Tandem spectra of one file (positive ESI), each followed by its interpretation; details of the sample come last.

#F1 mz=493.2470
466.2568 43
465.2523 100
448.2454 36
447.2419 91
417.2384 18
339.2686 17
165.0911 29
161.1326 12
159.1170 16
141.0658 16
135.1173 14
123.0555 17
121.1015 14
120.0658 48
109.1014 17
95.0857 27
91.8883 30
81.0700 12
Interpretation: Precursor loses CO to 465.2523, CH2O2 to 447.2419. Small ions: 161.1326 C12H17+, 159.1170 C12H15+, 141.0658 C6H9N2O2+, 135.1173 C10H15+, 123.0555 C6H7N2O+, 121.1015 C9H13+, 120.0658 C4H10NO3+, 109.1014 C8H13+, 95.0857 C7H11+, 81.0700 C6H9+. Ranked ion formulas (unconfirmed): C26H38ClN2O5+ 0.08. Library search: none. RT 4.3 min.

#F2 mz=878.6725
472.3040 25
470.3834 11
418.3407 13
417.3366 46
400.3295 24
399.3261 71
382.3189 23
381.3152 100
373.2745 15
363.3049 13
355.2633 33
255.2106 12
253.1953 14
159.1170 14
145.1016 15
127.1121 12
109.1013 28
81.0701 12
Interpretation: Small ions: 159.1170 C12H15+, 145.1016 C11H13+, 127.1121 C8H15O+, 109.1013 C8H13+, 81.0701 C6H9+. Formula: undetermined. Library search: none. RT 4.3 min.

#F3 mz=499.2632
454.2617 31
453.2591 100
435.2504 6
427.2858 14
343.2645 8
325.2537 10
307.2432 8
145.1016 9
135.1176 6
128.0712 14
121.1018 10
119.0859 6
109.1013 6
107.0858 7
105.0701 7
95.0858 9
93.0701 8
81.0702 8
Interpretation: Precursor loses CH2O2 to 453.2591. Small ions: 145.1016 C11H13+, 135.1176 C10H15+, 128.0712 C6H10NO2+, 121.1018 C9H13+, 119.0859 C9H11+, 109.1013 C8H13+, 107.0858 C8H11+, 105.0701 C8H9+, 95.0858 C7H11+, 93.0701 C7H9+, 81.0702 C6H9+. Formula: undetermined. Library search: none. RT 4.4 min.

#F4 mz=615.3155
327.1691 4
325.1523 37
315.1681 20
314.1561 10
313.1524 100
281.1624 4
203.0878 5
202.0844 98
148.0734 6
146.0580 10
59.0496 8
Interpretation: [M+Na]+ of C33H44N4O6, probably Urobilinogen, CCC1=C(C)C(Cc2[nH]c(Cc3[nH]c(CC4NC(=O)C(C)=C4CC)c(C)c3CCC(=O)O)c(CCC(=O)O)c2C)NC1=O. Likely class: Tetrapyrroles and derivatives. Confidence 0.72. RT 4.4 min.
Annotated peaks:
- 59.0496: C3H7O+
- 146.0580: C7H9NNaO+
- 148.0734: C7H11NNaO+
- 202.0844: C10H13NNaO2+
- 281.1624: C16H22N2NaO+
- 313.1524: C16H22N2NaO3+
- 315.1681: C16H24N2NaO3+
- 325.1523: C17H22N2NaO3+
- 327.1691: C17H24N2NaO3+
Structure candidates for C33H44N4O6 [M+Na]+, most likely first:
- 72% Urobilinogen, CCC1=C(C)C(Cc2[nH]c(Cc3[nH]c(CC4NC(=O)C(C)=C4CC)c(C)c3CCC(=O)O)c(CCC(=O)O)c2C)NC1=O
- 8% CCC1=C(C)C(Cc2[nH]c(Cc3[nH]c(CC4NC(=O)C(CC)=C4C)c(C)c3CCC(=O)O)c(CCC(=O)O)c2C)NC1=O
- 20% not listed

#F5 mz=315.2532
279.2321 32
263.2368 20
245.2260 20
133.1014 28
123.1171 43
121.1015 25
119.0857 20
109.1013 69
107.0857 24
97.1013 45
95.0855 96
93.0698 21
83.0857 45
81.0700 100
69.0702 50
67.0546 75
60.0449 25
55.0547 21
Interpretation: Likely formula C18H34O4 ([M+H]+, ion C18H35O4+). Likely class: Fatty Acyls. Confidence 0.79. RT 4.4 min.
Annotated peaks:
- 55.0547: C4H7+
- 67.0546: C5H7+
- 69.0702: C5H9+
- 81.0700: C6H9+
- 83.0857: C6H11+
- 93.0698: C7H9+
- 95.0855: C7H11+
- 97.1013: C7H13+
- 107.0857: C8H11+
- 109.1013: C8H13+
- 119.0857: C9H11+
- 121.1015: C9H13+
- 123.1171: C9H15+
- 133.1014: C10H13+
- 279.2321: C18H31O2+

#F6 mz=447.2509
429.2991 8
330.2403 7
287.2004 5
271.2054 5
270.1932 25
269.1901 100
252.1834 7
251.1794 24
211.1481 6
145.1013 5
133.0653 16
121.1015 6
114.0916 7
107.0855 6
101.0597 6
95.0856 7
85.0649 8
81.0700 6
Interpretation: Ion formula C24H40KO5+; adduct and structure open. Another ion of the same compound would help confirm this. RT 4.4 min.

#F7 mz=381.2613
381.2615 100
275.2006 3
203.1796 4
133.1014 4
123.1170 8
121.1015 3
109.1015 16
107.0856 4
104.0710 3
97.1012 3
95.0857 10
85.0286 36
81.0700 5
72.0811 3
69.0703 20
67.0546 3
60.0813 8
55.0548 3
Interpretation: Tentative composition C20H38NaO5+. Another ion of the same compound would help confirm this. Confidence 0.87. RT 4.5 min.
Annotated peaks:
- 55.0548: C4H7+
- 67.0546: C5H7+
- 69.0703: C5H9+
- 81.0700: C6H9+
- 85.0286: C4H5O2+
- 95.0857: C7H11+
- 97.1012: C7H13+
- 107.0856: C8H11+
- 109.1015: C8H13+
- 121.1015: C9H13+
- 123.1170: C9H15+
- 133.1014: C10H13+
- 203.1796: C15H23+
- 275.2006: C18H27O2+
- 381.2615: precursor

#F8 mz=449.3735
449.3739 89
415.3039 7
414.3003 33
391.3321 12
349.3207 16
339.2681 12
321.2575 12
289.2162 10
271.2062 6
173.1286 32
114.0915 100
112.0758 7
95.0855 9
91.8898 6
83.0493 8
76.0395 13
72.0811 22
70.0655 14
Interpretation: Tentative composition C27H49N2O3+. Another ion of the same compound would help confirm this. Confidence 0.73. RT 4.5 min.
Annotated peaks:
- 70.0655: C4H8N+
- 72.0811: C4H10N+
- 76.0395: C2H6NO2+
- 83.0493: C5H7O+
- 95.0855: C7H11+
- 112.0758: C6H10NO+
- 114.0915: C6H12NO+
- 173.1286: C8H17N2O2+
- 289.2162: C19H29O2+
- 321.2575: C24H33+
- 339.2681: C24H35O+
- 391.3321: C24H43N2O2+
- 449.3739: precursor

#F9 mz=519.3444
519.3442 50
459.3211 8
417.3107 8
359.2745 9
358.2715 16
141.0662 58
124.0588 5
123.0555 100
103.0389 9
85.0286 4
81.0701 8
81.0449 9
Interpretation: Small ions: 141.0662 C6H9N2O2+, 123.0555 C6H7N2O+, 103.0389 C4H7O3+, 81.0701 C6H9+, 81.0449 C4H5N2+. Ranked ion formulas (unconfirmed): C29H47N2O6+ 0.30. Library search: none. RT 4.7 min.

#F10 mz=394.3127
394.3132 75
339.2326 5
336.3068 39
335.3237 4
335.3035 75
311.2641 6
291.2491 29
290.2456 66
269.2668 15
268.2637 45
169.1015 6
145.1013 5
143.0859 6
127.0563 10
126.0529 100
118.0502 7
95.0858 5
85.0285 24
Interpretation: Small ions: 169.1015 C13H13+, 143.0859 C11H11+, 118.0502 C4H8NO3+, 95.0858 C7H11+, 85.0285 C4H5O2+. Formula: undetermined. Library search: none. RT 4.7 min.

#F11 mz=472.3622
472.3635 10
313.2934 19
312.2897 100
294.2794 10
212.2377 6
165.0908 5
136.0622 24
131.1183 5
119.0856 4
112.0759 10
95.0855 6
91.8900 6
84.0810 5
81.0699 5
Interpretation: Small ions: 136.0622 C5H6N5+, 112.0759 C6H10NO+, 95.0855 C7H11+, 81.0699 C6H9+. Commonly read as 136.0622 (protonated adenine), though other structures fit. Formula: undetermined. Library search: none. RT 4.7 min.

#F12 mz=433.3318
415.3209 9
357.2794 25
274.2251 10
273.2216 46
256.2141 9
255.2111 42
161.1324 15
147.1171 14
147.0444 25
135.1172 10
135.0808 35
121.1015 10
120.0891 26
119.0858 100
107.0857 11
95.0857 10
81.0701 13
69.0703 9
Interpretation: Ion formula C27H45O4+; adduct and structure open. This scan alone may not settle the call. Confidence 0.96. RT 4.9 min.
Annotated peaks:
- 69.0703: C5H9+
- 81.0701: C6H9+
- 95.0857: C7H11+
- 107.0857: C8H11+
- 119.0858: C9H11+
- 121.1015: C9H13+
- 135.0808: C9H11O+
- 135.1172: C10H15+
- 147.0444: C9H7O2+
- 147.1171: C11H15+
- 161.1324: C12H17+
- 255.2111: C19H27+
- 273.2216: C19H29O+
- 357.2794: C24H37O2+
- 415.3209: C27H43O3+

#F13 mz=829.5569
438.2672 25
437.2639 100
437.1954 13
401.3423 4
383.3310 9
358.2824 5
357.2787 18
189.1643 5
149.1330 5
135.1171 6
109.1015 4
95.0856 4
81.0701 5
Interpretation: Small ions: 135.1171 C10H15+, 81.0701 C6H9+. Formula: undetermined. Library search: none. RT 4.9 min.

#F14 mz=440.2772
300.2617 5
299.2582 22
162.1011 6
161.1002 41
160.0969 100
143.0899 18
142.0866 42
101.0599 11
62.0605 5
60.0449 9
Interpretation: Tentative composition C20H43NO7P+. Confidence 0.53. RT 5.0 min.
Annotated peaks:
- 60.0449: C2H6NO+
- 62.0605: C2H8NO+
- 101.0599: C5H9O2+
- 142.0866: C7H12NO2+
- 160.0969: C7H14NO3+
- 299.2582: C18H35O3+

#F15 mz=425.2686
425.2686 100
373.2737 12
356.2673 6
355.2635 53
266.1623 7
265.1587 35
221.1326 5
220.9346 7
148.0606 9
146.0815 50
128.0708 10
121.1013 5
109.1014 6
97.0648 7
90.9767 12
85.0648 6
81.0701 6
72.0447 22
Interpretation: Tentative composition C27H37O4+. RT 5.1 min.

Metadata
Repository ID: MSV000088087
